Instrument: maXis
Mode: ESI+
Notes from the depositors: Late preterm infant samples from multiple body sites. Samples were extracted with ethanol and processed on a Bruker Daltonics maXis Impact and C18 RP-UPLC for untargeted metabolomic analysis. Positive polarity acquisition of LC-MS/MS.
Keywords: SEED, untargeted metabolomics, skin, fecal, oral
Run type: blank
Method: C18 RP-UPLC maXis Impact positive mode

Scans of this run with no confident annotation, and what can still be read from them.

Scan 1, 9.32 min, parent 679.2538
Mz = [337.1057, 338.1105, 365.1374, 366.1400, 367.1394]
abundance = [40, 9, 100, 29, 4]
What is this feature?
Candidate ion formulas, none certain: C40H39O10+ (score 0.14, explains 100%).

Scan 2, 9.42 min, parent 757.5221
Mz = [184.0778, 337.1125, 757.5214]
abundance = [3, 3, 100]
ion = ["C12H10NO+", "", "C42H75N2NaO6P+ precursor"]
Best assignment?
Tentative composition C42H75N2NaO6P+. This ion alone may not settle the call.

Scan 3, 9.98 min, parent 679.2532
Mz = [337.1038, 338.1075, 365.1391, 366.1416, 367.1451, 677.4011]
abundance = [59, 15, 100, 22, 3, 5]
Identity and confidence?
Candidate ion formulas, none certain: C40H39O10+ (score 0.14, explains 93%).
